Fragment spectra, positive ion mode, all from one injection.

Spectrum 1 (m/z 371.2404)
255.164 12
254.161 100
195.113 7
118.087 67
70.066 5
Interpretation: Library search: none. No confident formula. Low-mass fragments fit 118.087 C5H12NO2+. It comes off at 10.3 min.

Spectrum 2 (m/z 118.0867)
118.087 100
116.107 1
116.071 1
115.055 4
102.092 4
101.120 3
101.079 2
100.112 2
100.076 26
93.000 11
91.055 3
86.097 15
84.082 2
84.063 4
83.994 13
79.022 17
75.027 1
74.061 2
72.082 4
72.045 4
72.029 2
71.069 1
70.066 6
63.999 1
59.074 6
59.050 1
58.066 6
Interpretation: Tentative composition C5H12NO2+. It comes off at 10.4 min.

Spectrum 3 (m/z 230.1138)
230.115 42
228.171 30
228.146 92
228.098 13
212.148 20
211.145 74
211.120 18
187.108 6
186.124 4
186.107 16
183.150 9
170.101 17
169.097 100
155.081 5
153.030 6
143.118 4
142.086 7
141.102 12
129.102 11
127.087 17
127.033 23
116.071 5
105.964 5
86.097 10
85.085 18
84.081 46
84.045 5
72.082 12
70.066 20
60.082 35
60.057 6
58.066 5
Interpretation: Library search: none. No confident formula. Low-mass fragments fit 169.097 C8H13N2O2+, 142.086 C7H12NO2+, 141.102 C7H13N2O+, 129.102 C6H13N2O+, 127.087 C6H11N2O+, 116.071 C5H10NO2+, 86.097 C5H12N+, 84.081 C5H10N+, 84.045 C4H6NO+. Commonly read as 84.081 (lysine or pipecolate immonium), though other structures fit. It comes off at 10.3 min.

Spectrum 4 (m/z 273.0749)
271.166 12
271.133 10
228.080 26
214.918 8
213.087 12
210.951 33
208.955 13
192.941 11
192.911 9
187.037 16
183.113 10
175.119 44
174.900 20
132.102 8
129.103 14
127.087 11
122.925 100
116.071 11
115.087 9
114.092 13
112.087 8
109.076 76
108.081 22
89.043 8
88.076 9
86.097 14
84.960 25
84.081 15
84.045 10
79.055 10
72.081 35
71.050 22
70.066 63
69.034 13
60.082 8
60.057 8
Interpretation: Tentative composition C11H14KN4O2+. This ion alone may not settle the call. It comes off at 10.4 min.

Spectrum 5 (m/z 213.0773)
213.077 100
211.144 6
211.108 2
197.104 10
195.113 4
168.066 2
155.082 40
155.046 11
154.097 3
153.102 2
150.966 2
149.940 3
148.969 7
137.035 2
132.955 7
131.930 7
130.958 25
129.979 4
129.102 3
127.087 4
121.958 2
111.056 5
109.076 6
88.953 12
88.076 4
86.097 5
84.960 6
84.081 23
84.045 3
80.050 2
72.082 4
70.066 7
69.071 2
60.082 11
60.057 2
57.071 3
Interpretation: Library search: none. No confident formula. Low-mass fragments fit 127.087 C6H11N2O+, 111.056 C5H7N2O+, 109.076 C6H9N2+, 84.045 C4H6NO+, 80.050 C5H6N+. It comes off at 10.3 min.

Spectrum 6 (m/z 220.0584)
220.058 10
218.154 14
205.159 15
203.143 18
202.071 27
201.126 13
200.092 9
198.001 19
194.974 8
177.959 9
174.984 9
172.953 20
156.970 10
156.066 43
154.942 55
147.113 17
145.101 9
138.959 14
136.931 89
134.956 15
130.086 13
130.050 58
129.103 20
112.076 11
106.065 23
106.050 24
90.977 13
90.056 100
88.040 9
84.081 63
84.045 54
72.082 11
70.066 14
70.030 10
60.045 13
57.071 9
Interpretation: Ion formula C6H15KNO5+; adduct and structure open. This ion alone may not settle the call. It comes off at 10.4 min.

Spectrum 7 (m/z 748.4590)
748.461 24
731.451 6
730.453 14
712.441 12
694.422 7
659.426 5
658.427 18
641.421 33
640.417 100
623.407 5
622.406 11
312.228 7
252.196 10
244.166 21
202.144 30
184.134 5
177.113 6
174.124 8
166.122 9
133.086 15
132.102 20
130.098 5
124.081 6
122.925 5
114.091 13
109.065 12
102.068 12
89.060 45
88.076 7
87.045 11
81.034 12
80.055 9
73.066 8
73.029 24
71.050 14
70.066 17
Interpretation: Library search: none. No confident formula. Neutral losses: 2 H2O to 712.441. Low-mass fragments fit 174.124 C7H16N3O2+, 132.102 C6H14NO2+, 114.091 C6H12NO+, 109.065 C7H9O+, 89.060 C4H9O2+, 88.076 C4H10NO+, 87.045 C4H7O2+, 81.034 C5H5O+. Commonly read as 89.060 (polyethylene glycol unit), though other structures fit. It comes off at 10.4 min.

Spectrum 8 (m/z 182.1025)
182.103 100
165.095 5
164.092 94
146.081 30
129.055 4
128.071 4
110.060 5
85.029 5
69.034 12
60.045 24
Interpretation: [M+H]+ of C6H15NO5; best candidate, uncertain: Glucamine, NCC(O)C(O)C(O)C(O)CO. (p = 0.59). It comes off at 10.4 min.
Annotated peaks: 182.103 C6H16NO5+ precursor | 164.092 C6H14NO4+ | 146.081 C6H12NO3+ | 129.055 C6H9O3+ | 128.071 C6H10NO2+ | 110.060 C6H8NO+ | 85.029 C4H5O2+ | 69.034 C4H5O+ | 60.045 C2H6NO+
Ranked candidates for C6H15NO5 [M+H]+: Glucamine, NCC(O)C(O)C(O)C(O)CO, p=0.59 | 2-amino-2-deoxy-mannitol, NC(CO)C(O)C(O)C(O)CO, p=0.06 | 4-amino-2-(1,2-dihydroxyethoxy)butane-1,3-diol, NCC(O)C(CO)OC(O)CO, p=0.03 | none of these, p=0.32

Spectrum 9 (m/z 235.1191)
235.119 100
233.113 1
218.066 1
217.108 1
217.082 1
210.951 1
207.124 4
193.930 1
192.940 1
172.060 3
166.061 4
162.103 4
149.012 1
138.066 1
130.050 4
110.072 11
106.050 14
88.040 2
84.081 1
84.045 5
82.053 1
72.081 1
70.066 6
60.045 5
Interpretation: Ion formula C11H15N4O2+; adduct and structure open. Class: Carboxylic acids and derivatives. (p = 1.00). It comes off at 10.5 min.
Annotated peaks: 207.124 C10H15N4O+ | 166.061 C7H8N3O2+ | 162.103 C9H12N3+ | 138.066 C6H8N3O+ | 110.072 C5H8N3+ | 88.040 C3H6NO2+ | 84.081 C5H10N+ | 84.045 C4H6NO+ | 72.081 C4H10N+ | 70.066 C4H8N+ | 60.045 C2H6NO+

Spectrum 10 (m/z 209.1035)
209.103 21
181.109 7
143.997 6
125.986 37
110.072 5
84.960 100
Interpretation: Tentative composition C9H13N4O2+. This spectrum alone may not be enough to confirm it. Some main peaks are unassigned, so the spectrum may be mixed. It comes off at 10.4 min.

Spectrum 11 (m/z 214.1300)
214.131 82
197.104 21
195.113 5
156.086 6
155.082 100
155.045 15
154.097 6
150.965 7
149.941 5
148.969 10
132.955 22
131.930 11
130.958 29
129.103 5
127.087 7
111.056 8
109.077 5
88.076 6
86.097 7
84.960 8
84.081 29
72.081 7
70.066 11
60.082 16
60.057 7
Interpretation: Tentative composition C8H16N5O2+. (p = 0.63). It comes off at 10.5 min.
Annotated peaks: 214.131 C8H16N5O2+ precursor | 197.104 C8H13N4O2+ | 155.082 C7H11N2O2+ | 154.097 C7H12N3O+ | 129.103 C6H13N2O+ | 127.087 C6H11N2O+ | 111.056 C5H7N2O+ | 109.077 C6H9N2+ | 88.076 C4H10NO+ | 86.097 C5H12N+ | 84.081 C5H10N+ | 72.081 C4H10N+ | 70.066 C4H8N+ | 60.082 C3H10N+

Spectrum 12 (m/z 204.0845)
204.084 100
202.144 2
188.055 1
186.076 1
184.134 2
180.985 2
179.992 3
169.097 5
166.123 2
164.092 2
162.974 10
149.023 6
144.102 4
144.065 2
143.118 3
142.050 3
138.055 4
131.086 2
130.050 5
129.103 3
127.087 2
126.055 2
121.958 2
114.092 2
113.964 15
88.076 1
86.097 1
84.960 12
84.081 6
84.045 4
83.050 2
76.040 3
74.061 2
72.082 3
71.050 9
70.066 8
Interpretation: Ion formula C6H15NNaO5+; adduct and structure open. This ion alone may not settle the call. It comes off at 10.4 min.

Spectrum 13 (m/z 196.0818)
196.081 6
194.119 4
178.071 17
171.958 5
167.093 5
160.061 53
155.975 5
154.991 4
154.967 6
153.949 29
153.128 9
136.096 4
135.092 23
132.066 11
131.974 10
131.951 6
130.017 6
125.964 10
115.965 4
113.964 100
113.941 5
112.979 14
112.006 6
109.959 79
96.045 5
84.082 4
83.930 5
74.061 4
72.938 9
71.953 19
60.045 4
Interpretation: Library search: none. No confident formula. Neutral losses: H2O to 178.071, 2 H2O to 160.061, CH2O2 + H2O to 132.066. Low-mass fragments fit 132.066 C5H10NO3+. It comes off at 10.3 min.

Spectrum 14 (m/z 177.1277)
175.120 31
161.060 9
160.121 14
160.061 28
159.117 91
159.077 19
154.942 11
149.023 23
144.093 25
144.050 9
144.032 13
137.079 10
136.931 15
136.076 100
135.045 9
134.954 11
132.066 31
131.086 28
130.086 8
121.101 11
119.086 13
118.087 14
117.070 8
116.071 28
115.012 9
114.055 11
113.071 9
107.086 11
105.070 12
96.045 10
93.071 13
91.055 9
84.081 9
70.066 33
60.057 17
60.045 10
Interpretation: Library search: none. No confident formula. Neutral losses: H2O to 159.117, C2H6O to 131.086. Low-mass fragments fit 159.117 C12H15+, 131.086 C10H11+, 121.101 C9H13+, 119.086 C9H11+, 107.086 C8H11+, 105.070 C8H9+, 93.071 C7H9+, 91.055 C7H7+. It comes off at 10.4 min.

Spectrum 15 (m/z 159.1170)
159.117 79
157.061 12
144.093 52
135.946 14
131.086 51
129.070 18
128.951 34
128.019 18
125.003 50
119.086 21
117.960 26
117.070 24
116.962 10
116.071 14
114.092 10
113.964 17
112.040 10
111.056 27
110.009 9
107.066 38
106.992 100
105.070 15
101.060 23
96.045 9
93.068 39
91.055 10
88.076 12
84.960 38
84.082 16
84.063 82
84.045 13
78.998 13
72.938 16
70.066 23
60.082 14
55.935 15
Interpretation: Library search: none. No confident formula. Neutral losses: C2H4 to 131.086, C3H6 to 117.070, C5H8 to 91.055. Low-mass fragments fit 131.086 C10H11+, 129.070 C10H9+, 119.086 C9H11+, 117.070 C9H9+, 105.070 C8H9+, 91.055 C7H7+. It comes off at 10.4 min.

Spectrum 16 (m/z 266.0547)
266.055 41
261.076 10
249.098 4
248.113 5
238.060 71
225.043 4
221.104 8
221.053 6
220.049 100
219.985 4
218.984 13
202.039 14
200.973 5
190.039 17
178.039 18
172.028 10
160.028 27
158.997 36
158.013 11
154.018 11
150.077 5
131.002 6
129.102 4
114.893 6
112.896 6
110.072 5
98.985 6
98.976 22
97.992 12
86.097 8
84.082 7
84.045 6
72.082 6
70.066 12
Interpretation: Likely metal adduct ion. (p = 0.58). It comes off at 10.5 min.

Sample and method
Source: Streptomyces nojiriensis
Instrument: Q Exactive HF
Genotype: wild type
Material: culture extract
Genome: CP071139
Strain: JCM 3382
Data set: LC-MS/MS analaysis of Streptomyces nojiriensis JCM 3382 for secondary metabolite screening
Keywords: Streptomyces nojiriensis JCM 3382, antibiotics, nojirimycin, biosynthetic gene cluster, secondary metabolism, comparative genomics
Accession: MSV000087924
